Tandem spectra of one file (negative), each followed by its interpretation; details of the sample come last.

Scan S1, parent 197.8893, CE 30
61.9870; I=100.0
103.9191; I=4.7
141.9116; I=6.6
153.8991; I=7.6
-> Likely inorganic or metal-containing ion. Estimated probability 0.80. The spectrum may be mixed. Retention time: 10.8 min.

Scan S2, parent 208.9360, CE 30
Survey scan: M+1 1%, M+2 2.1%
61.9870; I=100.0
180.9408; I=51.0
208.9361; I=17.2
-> Likely inorganic or metal-containing ion. Estimated probability 0.80. Retention time: 10.6 min.

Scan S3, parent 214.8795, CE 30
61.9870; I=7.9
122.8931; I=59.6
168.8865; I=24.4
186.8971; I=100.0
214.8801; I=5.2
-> Likely inorganic or metal-containing ion. Estimated probability 0.80. Retention time: 10.1 min.

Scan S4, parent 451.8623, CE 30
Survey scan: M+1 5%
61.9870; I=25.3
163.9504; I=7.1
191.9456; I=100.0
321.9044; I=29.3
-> Likely inorganic or metal-containing ion. Estimated probability 0.80. Retention time: 10.1 min.

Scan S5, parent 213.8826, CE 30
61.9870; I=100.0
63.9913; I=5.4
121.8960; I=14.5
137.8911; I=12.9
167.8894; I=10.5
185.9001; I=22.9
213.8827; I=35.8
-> Likely inorganic or metal-containing ion. Estimated probability 0.80. Retention time: 10.1 min.

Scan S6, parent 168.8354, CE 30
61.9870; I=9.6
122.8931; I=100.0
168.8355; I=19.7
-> Likely inorganic or metal-containing ion. A better scan would help confirm this. Estimated probability 0.78. The spectrum may be mixed. Retention time: 10.7 min.

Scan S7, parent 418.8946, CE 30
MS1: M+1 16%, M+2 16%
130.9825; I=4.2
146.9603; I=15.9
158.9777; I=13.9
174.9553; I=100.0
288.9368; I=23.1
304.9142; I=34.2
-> Likely inorganic or metal-containing ion. Estimated probability 0.80. Retention time: 10.1 min.

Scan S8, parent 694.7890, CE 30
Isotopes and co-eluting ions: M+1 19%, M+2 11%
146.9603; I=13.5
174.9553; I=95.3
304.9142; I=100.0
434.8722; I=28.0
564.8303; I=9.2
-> Likely inorganic or metal-containing ion. Estimated probability 0.80. Retention time: 10.1 min.

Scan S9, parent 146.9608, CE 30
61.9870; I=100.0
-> Likely inorganic or metal-containing ion. Estimated probability 0.80. The spectrum may be mixed. Retention time: 10.6 min.

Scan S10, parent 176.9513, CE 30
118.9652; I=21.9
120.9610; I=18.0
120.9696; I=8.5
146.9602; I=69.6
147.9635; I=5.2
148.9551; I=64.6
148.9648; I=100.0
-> Likely inorganic or metal-containing ion. Estimated probability 0.80. The spectrum may be mixed. Retention time: 10.1 min.

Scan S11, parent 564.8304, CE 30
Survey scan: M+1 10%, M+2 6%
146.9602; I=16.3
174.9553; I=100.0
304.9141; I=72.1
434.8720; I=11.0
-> Likely inorganic or metal-containing ion. Estimated probability 0.80. Retention time: 10.1 min.

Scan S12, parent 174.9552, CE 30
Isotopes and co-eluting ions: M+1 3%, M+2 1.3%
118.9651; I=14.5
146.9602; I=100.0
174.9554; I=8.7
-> Likely inorganic or metal-containing ion. A better scan would help confirm this. Estimated probability 0.78. Retention time: 10.2 min.

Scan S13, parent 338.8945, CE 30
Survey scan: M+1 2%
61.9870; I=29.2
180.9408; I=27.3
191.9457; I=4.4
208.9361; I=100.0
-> Likely inorganic or metal-containing ion. Estimated probability 0.80. Retention time: 10.5 min.

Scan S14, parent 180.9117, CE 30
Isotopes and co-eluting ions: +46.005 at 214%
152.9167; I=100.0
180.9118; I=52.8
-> Likely inorganic or metal-containing ion. Estimated probability 0.80. Retention time: 10.2 min.

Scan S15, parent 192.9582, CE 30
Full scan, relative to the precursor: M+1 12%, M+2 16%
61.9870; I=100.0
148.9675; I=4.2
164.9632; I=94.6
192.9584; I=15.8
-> Likely inorganic or metal-containing ion. A better scan would help confirm this. Estimated probability 0.78. Retention time: 10.5 min.

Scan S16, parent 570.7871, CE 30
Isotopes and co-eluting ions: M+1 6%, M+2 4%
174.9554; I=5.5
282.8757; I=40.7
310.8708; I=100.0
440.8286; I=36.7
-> Likely inorganic or metal-containing ion. Estimated probability 0.80. Retention time: 10.2 min.

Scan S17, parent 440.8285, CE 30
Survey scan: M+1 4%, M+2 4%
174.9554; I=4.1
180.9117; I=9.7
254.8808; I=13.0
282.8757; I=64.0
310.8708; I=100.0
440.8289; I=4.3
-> Likely inorganic or metal-containing ion. Estimated probability 0.80. Retention time: 10.2 min.

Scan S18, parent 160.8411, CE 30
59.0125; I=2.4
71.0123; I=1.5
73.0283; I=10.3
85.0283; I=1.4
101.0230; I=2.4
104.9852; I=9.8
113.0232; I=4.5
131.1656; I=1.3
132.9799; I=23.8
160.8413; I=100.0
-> Unassigned. Retention time: 10.8 min.

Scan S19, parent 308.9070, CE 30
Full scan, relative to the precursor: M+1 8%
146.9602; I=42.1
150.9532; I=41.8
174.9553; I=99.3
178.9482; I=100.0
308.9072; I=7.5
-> Likely inorganic or metal-containing ion. Estimated probability 0.80. Retention time: 10.2 min.

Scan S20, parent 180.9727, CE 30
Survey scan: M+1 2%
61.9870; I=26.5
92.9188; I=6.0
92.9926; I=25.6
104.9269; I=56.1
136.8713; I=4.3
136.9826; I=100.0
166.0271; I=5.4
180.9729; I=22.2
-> Likely inorganic or metal-containing ion. Estimated probability 0.80. Retention time: 11.0 min.

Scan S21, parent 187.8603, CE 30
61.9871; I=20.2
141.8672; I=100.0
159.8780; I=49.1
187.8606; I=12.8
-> Likely inorganic or metal-containing ion. Estimated probability 0.80. Retention time: 10.1 min.

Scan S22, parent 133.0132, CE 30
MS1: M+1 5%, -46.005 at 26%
54.9593; I=13.8
71.0125; I=80.3 "C3H3O2- (loss of CH2O3)"
115.0028; I=100.0 "C4H3O4- (loss of H2O)"
116.9186; I=14.4
-> Ion formula C4H5O5-; adduct and structure open. A better scan would help confirm this. Estimated probability 0.95. Retention time: 10.6 min.

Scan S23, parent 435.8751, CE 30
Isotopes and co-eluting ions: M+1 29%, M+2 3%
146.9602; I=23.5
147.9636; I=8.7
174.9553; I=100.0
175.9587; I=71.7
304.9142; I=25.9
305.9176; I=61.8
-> Likely inorganic or metal-containing ion. Estimated probability 0.80. Retention time: 10.2 min.

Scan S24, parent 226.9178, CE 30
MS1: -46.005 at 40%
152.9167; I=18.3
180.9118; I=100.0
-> Likely inorganic or metal-containing ion. Estimated probability 0.80. Retention time: 10.2 min.

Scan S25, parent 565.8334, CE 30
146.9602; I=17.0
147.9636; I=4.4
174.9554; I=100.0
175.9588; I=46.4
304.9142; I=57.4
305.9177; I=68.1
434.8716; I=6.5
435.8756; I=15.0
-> Likely inorganic or metal-containing ion. Estimated probability 0.80. Retention time: 10.2 min.

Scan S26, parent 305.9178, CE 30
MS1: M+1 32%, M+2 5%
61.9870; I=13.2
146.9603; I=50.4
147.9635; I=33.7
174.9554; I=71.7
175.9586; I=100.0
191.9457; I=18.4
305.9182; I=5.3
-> Likely inorganic or metal-containing ion. Estimated probability 0.80. Retention time: 10.3 min.

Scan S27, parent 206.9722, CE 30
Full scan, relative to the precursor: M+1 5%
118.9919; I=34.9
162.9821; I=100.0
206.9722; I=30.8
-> Likely inorganic or metal-containing ion. A better scan would help confirm this. Estimated probability 0.78. Retention time: 10.3 min.

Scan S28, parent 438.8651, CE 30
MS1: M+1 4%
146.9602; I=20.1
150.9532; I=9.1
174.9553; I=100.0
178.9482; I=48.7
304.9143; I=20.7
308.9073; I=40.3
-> Likely inorganic or metal-containing ion. Estimated probability 0.80. Retention time: 10.2 min.

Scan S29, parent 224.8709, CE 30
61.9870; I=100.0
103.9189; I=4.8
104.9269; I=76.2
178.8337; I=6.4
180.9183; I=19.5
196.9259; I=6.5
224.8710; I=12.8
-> Likely inorganic or metal-containing ion. Estimated probability 0.80. The spectrum may be mixed. Retention time: 11.0 min.

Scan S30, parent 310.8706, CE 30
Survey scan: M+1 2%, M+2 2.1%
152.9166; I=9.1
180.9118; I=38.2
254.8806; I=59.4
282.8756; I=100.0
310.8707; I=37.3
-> Likely inorganic or metal-containing ion. Estimated probability 0.80. Retention time: 10.2 min.

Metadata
Organism or sample type: Arabidopsis thaliana
Instrument: Thermo Q Exactive HF hybrid Orbitrap
Material: plant tissue
Method: HILIC amide, negative mode
Title: Arabidopsis Nit1 knockout metabolomics
